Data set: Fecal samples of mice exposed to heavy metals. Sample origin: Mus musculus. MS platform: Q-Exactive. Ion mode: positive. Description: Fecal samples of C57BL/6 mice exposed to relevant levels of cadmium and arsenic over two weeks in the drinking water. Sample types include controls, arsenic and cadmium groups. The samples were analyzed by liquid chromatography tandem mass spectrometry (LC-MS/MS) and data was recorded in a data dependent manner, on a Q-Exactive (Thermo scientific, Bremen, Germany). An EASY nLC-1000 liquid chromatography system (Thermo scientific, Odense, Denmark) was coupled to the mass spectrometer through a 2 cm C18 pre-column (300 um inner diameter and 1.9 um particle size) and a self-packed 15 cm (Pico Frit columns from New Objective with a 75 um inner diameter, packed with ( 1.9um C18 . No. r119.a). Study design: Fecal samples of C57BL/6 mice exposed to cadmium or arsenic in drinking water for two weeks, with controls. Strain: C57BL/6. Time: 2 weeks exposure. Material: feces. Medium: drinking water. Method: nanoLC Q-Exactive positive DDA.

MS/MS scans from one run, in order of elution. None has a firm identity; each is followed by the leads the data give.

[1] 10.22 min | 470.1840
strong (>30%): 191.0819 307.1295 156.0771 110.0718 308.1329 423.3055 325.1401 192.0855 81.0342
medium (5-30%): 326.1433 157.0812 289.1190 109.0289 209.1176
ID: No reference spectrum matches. No formula scored well. Mass differences fit C6H10O5 to 308.1329. By mass alone: 156.0771 C6H10N3O2+, 81.0342 C5H5O+.

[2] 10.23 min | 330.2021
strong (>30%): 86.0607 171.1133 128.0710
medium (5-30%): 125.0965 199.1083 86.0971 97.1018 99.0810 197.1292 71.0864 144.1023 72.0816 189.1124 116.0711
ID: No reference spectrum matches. Tentative formulas, best first: C15H28N3O5+, score 0.26. By mass alone: 116.0711 C5H10NO2+, 99.0810 C6H11O+, 97.1018 C7H13+, 86.0971 C5H12N+, 86.0607 C4H8NO+, 72.0816 C4H10N+, 71.0864 C5H11+. Often a marker: 86.0971 (leucine or isoleucine immonium); isomers are possible.

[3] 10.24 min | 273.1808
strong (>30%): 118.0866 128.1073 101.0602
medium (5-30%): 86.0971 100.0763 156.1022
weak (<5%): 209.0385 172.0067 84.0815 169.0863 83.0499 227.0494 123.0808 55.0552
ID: C13H25N2O4+; most likely C13H24N2O4 as [M+H]+. No structure assigned. A better scan would help confirm this.
Fragment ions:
- m/z 86.0971 C5H12N+
- m/z 100.0763 C5H10NO+
- m/z 101.0602 C5H9O2+
- m/z 118.0866 C5H12NO2+
- m/z 128.1073 C7H14NO+
- m/z 156.1022 C8H14NO2+

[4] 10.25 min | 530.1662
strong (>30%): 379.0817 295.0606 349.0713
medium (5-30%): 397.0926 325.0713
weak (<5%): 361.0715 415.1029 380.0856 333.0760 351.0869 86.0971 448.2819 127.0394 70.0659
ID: Tentative composition C26H28NO11+.
Fragment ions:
- m/z 295.0606 C17H11O5+
- m/z 325.0713 C18H13O6+
- m/z 349.0713 C20H13O6+
- m/z 379.0817 C21H15O7+
- m/z 397.0926 C21H17O8+
- m/z 415.1029 C21H19O9+

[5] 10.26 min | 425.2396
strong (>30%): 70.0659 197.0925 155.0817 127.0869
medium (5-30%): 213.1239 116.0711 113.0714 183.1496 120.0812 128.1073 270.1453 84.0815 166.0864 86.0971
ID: Tentative composition C20H33N4O6+.
Fragment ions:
- m/z 70.0659 C4H8N+
- m/z 84.0815 C5H10N+
- m/z 86.0971 C5H12N+
- m/z 113.0714 C5H9N2O+
- m/z 116.0711 C5H10NO2+
- m/z 120.0812 C8H10N+
- m/z 127.0869 C6H11N2O+
- m/z 128.1073 C7H14NO+
- m/z 155.0817 C7H11N2O2+
- m/z 166.0864 C9H12NO2+
- m/z 183.1496 C10H19N2O+
- m/z 197.0925 C9H13N2O3+
- m/z 213.1239 C10H17N2O3+
- m/z 270.1453 C12H20N3O4+

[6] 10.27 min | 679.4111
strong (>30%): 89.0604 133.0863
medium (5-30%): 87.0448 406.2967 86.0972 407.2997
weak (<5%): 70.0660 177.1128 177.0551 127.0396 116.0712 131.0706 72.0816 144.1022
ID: [M+H]+ of C30H62O16, probably HO-PEG15-OH, OCCOCCOCCOCCOCCOCCOCCOCCOCCOCCOCCOCCOCCOCCOCCO. Class: Organooxygen compounds.
Candidates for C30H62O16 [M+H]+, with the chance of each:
- HO-PEG15-OH, OCCOCCOCCOCCOCCOCCOCCOCCOCCOCCOCCOCCOCCOCCOCCO: 83%
- none of these: 17%
Fragment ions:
- m/z 87.0448 C4H7O2+
- m/z 89.0604 C4H9O2+
- m/z 133.0863 C6H13O3+
- m/z 177.1128 C8H17O4+
- m/z 407.2997 C21H43O7+

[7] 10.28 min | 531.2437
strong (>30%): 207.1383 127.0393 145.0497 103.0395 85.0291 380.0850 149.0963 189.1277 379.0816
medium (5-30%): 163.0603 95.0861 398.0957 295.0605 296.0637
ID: C25H39O12+; most likely C25H38O12 as [M+H]+. No structure assigned.
Fragment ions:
- m/z 85.0291 C4H5O2+
- m/z 95.0861 C7H11+
- m/z 103.0395 C4H7O3+
- m/z 127.0393 C6H7O3+
- m/z 145.0497 C6H9O4+
- m/z 149.0963 C10H13O+
- m/z 163.0603 C6H11O5+
- m/z 189.1277 C13H17O+
- m/z 207.1383 C13H19O2+

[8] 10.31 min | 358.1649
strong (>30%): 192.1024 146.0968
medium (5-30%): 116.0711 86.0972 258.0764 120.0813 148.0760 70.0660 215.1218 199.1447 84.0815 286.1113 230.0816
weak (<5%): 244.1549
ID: Tentative composition C20H24NO5+.
Fragment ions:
- m/z 70.0660 C4H8N+
- m/z 84.0815 C5H10N+
- m/z 86.0972 C5H12N+
- m/z 116.0711 C5H10NO2+
- m/z 120.0813 C8H10N+
- m/z 146.0968 C10H12N+
- m/z 148.0760 C9H10NO+
- m/z 192.1024 C11H14NO2+
- m/z 230.0816 C13H12NO3+
- m/z 258.0764 C14H12NO4+

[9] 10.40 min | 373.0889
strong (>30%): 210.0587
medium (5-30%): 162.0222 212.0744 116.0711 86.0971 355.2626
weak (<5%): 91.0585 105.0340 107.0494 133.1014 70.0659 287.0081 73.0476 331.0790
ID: Tentative composition C15H21N2O5S2+. Class: Carboxylic acids and derivatives.
Fragment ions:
- m/z 86.0971 C5H12N+
- m/z 91.0585 C4H11S+
- m/z 105.0340 C7H5O+
- m/z 107.0494 C7H7O+
- m/z 116.0711 C5H10NO2+
- m/z 162.0222 C5H8NO3S+
- m/z 210.0587 C10H12NO2S+
- m/z 212.0744 C10H14NO2S+

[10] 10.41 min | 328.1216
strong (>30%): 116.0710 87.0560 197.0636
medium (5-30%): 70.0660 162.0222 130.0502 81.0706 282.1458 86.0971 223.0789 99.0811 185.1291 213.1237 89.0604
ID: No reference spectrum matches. No formula scored well. By mass alone: 130.0502 C5H8NO3+, 116.0710 C5H10NO2+, 99.0811 C6H11O+, 89.0604 C4H9O2+, 87.0560 C3H7N2O+, 86.0971 C5H12N+, 81.0706 C6H9+, 70.0660 C4H8N+. Often a marker: 70.0660 (proline immonium); isomers are possible.

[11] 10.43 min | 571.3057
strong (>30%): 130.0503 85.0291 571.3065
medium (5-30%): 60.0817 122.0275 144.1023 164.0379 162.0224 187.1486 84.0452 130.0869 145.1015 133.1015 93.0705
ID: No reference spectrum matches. Tentative formulas, best first: C28H47N2O8S+, score 0.11. By mass alone: 145.1015 C11H13+, 133.1015 C10H13+, 130.0503 C5H8NO3+, 93.0705 C7H9+, 85.0291 C4H5O2+, 84.0452 C4H6NO+, 60.0817 C3H10N+. Often a marker: 85.0291 (the acylcarnitine marker); isomers are possible.

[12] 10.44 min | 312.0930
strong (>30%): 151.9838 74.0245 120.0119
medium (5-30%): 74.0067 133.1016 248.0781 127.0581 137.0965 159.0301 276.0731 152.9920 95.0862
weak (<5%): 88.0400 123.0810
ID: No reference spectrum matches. Tentative formulas, best first: C11H22NO5S2+, score 0.29. Mass differences fit CH2O2 + H2O to 248.0781. By mass alone: 95.0862 C7H11+, 74.0245 C2H4NO2+.

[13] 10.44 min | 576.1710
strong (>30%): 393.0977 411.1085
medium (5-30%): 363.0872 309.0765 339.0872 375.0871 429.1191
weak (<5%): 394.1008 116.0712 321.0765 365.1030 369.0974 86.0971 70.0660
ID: Tentative composition C27H30NO13+.
Fragment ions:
- m/z 309.0765 C18H13O5+
- m/z 339.0872 C19H15O6+
- m/z 363.0872 C21H15O6+
- m/z 393.0977 C22H17O7+
- m/z 411.1085 C22H19O8+
- m/z 429.1191 C22H21O9+

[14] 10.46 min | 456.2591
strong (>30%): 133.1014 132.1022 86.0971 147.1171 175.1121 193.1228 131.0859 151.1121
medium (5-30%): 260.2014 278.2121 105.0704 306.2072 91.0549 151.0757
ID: C23H38NO8+; most likely C23H37NO8 as [M+H]+. No structure assigned. Class: Carboxylic acids and derivatives.
Candidates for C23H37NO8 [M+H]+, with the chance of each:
- CCC=CCC1C(=O)CCC1CC(=O)NC(C(=O)OC1OCC(O)C(O)C1O)C(C)CC (in silico): 15%
- none of these: 85%
Fragment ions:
- m/z 86.0971 C5H12N+
- m/z 91.0549 C7H7+
- m/z 105.0704 C8H9+
- m/z 131.0859 C10H11+
- m/z 132.1022 C6H14NO2+
- m/z 133.1014 C10H13+
- m/z 147.1171 C11H15+
- m/z 151.0757 C9H11O2+
- m/z 151.1121 C10H15O+
- m/z 175.1121 C12H15O+
- m/z 193.1228 C12H17O2+
- m/z 260.2014 C17H26NO+
- m/z 278.2121 C17H28NO2+
- m/z 306.2072 C18H28NO3+

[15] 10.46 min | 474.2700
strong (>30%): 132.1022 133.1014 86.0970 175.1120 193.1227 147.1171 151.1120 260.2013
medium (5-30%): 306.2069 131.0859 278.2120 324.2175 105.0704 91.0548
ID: C23H40NO9+; most likely C23H39NO9 as [M+H]+. No structure assigned. Class: Carboxylic acids and derivatives.
Fragment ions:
- m/z 86.0970 C5H12N+
- m/z 91.0548 C7H7+
- m/z 105.0704 C8H9+
- m/z 131.0859 C10H11+
- m/z 132.1022 C6H14NO2+
- m/z 133.1014 C10H13+
- m/z 147.1171 C11H15+
- m/z 151.1120 C10H15O+
- m/z 175.1120 C12H15O+
- m/z 193.1227 C12H17O2+
- m/z 260.2013 C17H26NO+
- m/z 278.2120 C17H28NO2+
- m/z 306.2069 C18H28NO3+
- m/z 324.2175 C18H30NO4+

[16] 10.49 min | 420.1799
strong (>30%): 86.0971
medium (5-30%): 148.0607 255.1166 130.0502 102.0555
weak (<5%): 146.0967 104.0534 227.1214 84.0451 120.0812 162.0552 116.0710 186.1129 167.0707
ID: C17H30N3O7S+; most likely C17H29N3O7S as [M+H]+. No structure assigned.
Candidates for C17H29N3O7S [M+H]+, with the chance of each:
- CSCCC(NC=O)C(=O)NC(CC(C)C)C(=O)NC(CCC(=O)O)C(=O)O: 49%
- none of these: 51%
Fragment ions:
- m/z 84.0451 C4H6NO+
- m/z 86.0971 C5H12N+
- m/z 102.0555 C4H8NO2+
- m/z 104.0534 C4H10NS+
- m/z 120.0812 C8H10N+
- m/z 130.0502 C5H8NO3+
- m/z 146.0967 C10H12N+
- m/z 148.0607 C5H10NO4+
- m/z 227.1214 C11H19N2OS+
- m/z 255.1166 C12H19N2O2S+

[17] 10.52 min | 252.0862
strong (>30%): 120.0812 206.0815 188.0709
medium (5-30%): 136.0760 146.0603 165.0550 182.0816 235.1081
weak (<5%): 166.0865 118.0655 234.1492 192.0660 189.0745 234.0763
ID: [M+H]+ of C12H13NO5, probably n-carboxyacetyl-d-phenylalanine, O=C(O)CC(=O)NC(Cc1ccccc1)C(=O)O. Class: Carboxylic acids and derivatives.
Candidates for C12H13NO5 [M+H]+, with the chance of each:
- n-carboxyacetyl-d-phenylalanine, O=C(O)CC(=O)NC(Cc1ccccc1)C(=O)O: 74%
- none of these: 26%
Fragment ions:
- m/z 120.0812 C8H10N+ phenylalanine immonium
- m/z 136.0760 C8H10NO+
- m/z 146.0603 C9H8NO+
- m/z 165.0550 C9H9O3+ (C3H5NO2 lost)
- m/z 166.0865 C9H12NO2+ (C3H2O3 lost)
- m/z 182.0816 C9H12NO3+ (C3H2O2 lost)
- m/z 188.0709 C11H10NO2+ (CH2O2 + H2O lost)
- m/z 206.0815 C11H12NO3+ (CH2O2 lost)

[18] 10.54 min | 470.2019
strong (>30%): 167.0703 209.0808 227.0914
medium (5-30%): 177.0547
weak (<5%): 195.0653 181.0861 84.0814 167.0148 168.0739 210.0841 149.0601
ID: Tentative composition C22H32NO10+.
Fragment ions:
- m/z 167.0703 C9H11O3+
- m/z 177.0547 C10H9O3+
- m/z 209.0808 C11H13O4+
- m/z 227.0914 C11H15O5+

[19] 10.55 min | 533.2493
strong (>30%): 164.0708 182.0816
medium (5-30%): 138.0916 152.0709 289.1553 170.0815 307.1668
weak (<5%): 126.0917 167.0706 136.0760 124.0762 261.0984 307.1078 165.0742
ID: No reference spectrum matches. Tentative formulas, best first: C27H37N2O9+, score 0.08.

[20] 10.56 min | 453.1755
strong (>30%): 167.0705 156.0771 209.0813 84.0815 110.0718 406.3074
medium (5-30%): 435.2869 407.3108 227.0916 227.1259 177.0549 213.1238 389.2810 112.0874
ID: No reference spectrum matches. No formula scored well. By mass alone: 156.0771 C6H10N3O2+, 84.0815 C5H10N+. Often a marker: 84.0815 (lysine or pipecolate immonium); isomers are possible.

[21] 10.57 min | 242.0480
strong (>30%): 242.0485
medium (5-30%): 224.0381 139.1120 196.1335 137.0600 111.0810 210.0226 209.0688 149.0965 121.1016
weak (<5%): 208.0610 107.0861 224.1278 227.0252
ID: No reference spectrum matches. No formula scored well. Mass differences fit H2O to 224.0381, CH4O to 210.0226, H2S to 208.0610. By mass alone: 107.0861 C8H11+.

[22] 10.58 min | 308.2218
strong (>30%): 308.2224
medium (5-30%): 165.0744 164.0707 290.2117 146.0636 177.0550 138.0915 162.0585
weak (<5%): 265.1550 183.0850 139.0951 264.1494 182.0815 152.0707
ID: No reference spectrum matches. No formula scored well. Mass differences fit H2O to 290.2117.

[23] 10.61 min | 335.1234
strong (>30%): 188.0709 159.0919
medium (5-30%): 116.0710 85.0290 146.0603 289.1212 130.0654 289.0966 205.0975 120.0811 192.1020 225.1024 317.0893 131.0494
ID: [M+H]+ of C16H18N2O6; a weak lead is O=C(CCC(O)C(=O)O)NC(Cc1c[nH]c2ccccc12)C(=O)O or something close to it. Class: Carboxylic acids and derivatives.
Candidates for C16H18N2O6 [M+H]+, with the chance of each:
- O=C(CCC(O)C(=O)O)NC(Cc1c[nH]c2ccccc12)C(=O)O: 18%
- none of these: 82%
Fragment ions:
- m/z 85.0290 C4H5O2+
- m/z 116.0710 C5H10NO2+
- m/z 120.0811 C8H10N+
- m/z 130.0654 C9H8N+
- m/z 131.0494 C9H7O+
- m/z 146.0603 C9H8NO+
- m/z 159.0919 C10H11N2+
- m/z 188.0709 C11H10NO2+
- m/z 192.1020 C11H14NO2+
- m/z 205.0975 C11H13N2O2+
- m/z 225.1024 C14H13N2O+
- m/z 289.1212 C15H17N2O4+ (CH2O2 lost)

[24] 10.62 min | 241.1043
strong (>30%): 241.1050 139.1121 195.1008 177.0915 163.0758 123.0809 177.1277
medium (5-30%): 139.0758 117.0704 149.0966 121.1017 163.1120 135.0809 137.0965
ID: Tentative composition C10H18NaO5+. This ion alone may not settle the call.
Fragment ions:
- m/z 117.0704 C9H9+
- m/z 121.1017 C9H13+
- m/z 123.0809 C8H11O+
- m/z 135.0809 C9H11O+
- m/z 137.0965 C9H13O+
- m/z 139.0758 C8H11O2+
- m/z 139.1121 C9H15O+
- m/z 149.0966 C10H13O+ (H5NaO4 lost)
- m/z 163.0758 C10H11O2+ (H7NaO3 lost)
- m/z 195.1008 C9H16NaO3+ (CH2O2 lost)
- m/z 241.1050 precursor

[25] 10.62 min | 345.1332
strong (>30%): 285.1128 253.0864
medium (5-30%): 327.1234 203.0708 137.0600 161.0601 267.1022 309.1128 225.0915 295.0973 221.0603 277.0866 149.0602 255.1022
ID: C19H21O6+; most likely C19H20O6 as [M+H]+. No structure assigned.
Fragment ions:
- m/z 137.0600 C8H9O2+
- m/z 149.0602 C9H9O2+
- m/z 161.0601 C10H9O2+
- m/z 203.0708 C12H11O3+
- m/z 225.0915 C15H13O2+
- m/z 253.0864 C16H13O3+ (C3H8O3 lost)
- m/z 255.1022 C16H15O3+ (C3H6O3 lost)
- m/z 267.1022 C17H15O3+ (C2H6O3 lost)
- m/z 277.0866 C18H13O3+ (CH8O3 lost)
- m/z 285.1128 C17H17O4+ (C2H4O2 lost)
- m/z 295.0973 C18H15O4+ (CH6O2 lost)
- m/z 309.1128 C19H17O4+ (2 H2O lost)
- m/z 327.1234 C19H19O5+ (H2O lost)

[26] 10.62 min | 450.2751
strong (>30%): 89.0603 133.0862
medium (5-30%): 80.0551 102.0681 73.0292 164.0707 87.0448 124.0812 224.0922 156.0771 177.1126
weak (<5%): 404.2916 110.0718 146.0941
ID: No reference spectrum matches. No formula scored well. By mass alone: 156.0771 C6H10N3O2+, 89.0603 C4H9O2+, 87.0448 C4H7O2+, 73.0292 C3H5O2+. Often a marker: 89.0603 (polyethylene glycol unit); isomers are possible.

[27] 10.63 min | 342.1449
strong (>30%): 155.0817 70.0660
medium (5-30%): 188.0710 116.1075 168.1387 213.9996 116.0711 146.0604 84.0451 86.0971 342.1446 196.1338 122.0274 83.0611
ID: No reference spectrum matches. No formula scored well. By mass alone: 116.0711 C5H10NO2+, 86.0971 C5H12N+, 84.0451 C4H6NO+, 83.0611 C4H7N2+, 70.0660 C4H8N+. Often a marker: 70.0660 (proline immonium); isomers are possible.

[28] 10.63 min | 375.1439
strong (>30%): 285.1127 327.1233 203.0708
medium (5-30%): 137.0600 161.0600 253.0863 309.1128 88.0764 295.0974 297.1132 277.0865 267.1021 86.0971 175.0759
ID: C20H23O7+; most likely C20H22O7 as [M+H]+. No structure assigned.
Candidates, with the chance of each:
- COc1cc(C2Oc3c(OC)cc(C(=O)CCO)cc3C2CO)ccc1O as [M+H]+: 29%
- COc1cc(C2Oc3c(OC)cc(C(O)C(O)CO)cc3C2CO)ccc1O as [M+H-H2O]+: 3%
- none of these: 68%
Fragment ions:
- m/z 137.0600 C8H9O2+
- m/z 161.0600 C10H9O2+
- m/z 175.0759 C11H11O2+
- m/z 203.0708 C12H11O3+
- m/z 253.0863 C16H13O3+
- m/z 267.1021 C17H15O3+
- m/z 277.0865 C18H13O3+ (C2H10O4 lost)
- m/z 285.1127 C17H17O4+ (C3H6O3 lost)
- m/z 295.0974 C18H15O4+ (C2H8O3 lost)
- m/z 297.1132 C18H17O4+ (C2H6O3 lost)
- m/z 309.1128 C19H17O4+ (CH6O3 lost)
- m/z 327.1233 C19H19O5+ (CH4O2 lost)

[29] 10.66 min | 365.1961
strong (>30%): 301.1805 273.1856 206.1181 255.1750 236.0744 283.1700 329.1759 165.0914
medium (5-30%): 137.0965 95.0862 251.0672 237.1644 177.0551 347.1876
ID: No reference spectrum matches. No formula scored well. Mass differences fit H2O to 347.1876, 2 H2O to 329.1759, CH2O2 + H2O to 301.1805. By mass alone: 95.0862 C7H11+.
